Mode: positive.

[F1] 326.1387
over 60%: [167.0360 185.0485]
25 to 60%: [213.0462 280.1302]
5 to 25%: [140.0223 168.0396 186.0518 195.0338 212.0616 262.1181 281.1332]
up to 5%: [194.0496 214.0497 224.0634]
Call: Ion C19H20NO4+, likely [M+H]+ of C19H19NO4; structure open. Elutes at 4.6 min.

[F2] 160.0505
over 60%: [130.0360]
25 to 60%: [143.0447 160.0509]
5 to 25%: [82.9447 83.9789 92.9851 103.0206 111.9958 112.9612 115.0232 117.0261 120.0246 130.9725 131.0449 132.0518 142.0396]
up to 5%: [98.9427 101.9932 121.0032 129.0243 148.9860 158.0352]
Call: Mass differences fit H2O to 142.0396. No confident formula. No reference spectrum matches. Elutes at 4.8 min.

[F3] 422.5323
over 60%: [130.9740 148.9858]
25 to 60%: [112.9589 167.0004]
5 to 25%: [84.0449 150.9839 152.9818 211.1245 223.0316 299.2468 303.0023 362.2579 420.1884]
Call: Reads as inorganic or metal-containing ion. This scan alone may not settle the call. Elutes at 5.3 min.

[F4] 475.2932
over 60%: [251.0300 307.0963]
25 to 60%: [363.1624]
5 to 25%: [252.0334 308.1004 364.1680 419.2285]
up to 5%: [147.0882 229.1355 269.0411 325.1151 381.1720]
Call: Tentative composition C26H35N8O+. Another ion of the same compound would help confirm this. Much of the strong signal is not assigned to this ion. Elutes at 5.7 min.

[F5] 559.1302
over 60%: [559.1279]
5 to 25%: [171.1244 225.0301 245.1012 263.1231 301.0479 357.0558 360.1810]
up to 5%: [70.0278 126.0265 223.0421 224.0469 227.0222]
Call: Tentative composition C26H25ClN6NaO3S+. This scan alone may not settle the call. Elutes at 6.2 min.
Assigned peaks: 171.1244 C7H15N4O+ | 245.1012 C10H14N4NaO2+ | 559.1279 precursor
Ranked candidates for C26H25ClN6O3S [M+Na]+: N#CCCN(C1CCCC1)S(=O)(=O)c1ccc(Nc2ncc3c(n2)-c2ccc(Cl)cc2NC(=O)C3)cc1: 0.08 | [C-]#[N+]CCN(C1CCCC1)S(=O)(=O)c1ccc(Nc2ncc3c(n2)-c2ccc(Cl)cc2NC(=O)C3)cc1: 0.03 | none of these: 0.89

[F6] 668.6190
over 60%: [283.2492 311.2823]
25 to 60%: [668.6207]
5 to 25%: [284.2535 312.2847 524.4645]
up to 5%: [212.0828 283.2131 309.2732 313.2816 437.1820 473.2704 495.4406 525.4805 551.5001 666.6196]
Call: Tentative composition C41H82NO5+. This scan alone may not settle the call. Elutes at 6.4 min.

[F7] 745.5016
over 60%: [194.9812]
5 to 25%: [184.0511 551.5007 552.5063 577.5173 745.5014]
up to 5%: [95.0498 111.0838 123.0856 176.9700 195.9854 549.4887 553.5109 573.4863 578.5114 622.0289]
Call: Tentative composition C38H75NaO10P+. Elutes at 6.6 min.
Assigned peaks: 551.5007 C33H68NaO4+ | 745.5014 precursor

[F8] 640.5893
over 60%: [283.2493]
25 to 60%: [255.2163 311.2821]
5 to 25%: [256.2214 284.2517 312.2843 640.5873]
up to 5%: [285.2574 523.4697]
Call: Tentative composition C39H78NO5+. Elutes at 6.7 min.

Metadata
Organism or sample type: Micrococcus sp.
Acquired on: impact HD
Material: culture extract of skin isolate
Medium: TSB
Extract: SPE HLB, 100% MeOH elution
Setting: human skin isolate
Title: Human Skin Microbiome Isolates
Keywords: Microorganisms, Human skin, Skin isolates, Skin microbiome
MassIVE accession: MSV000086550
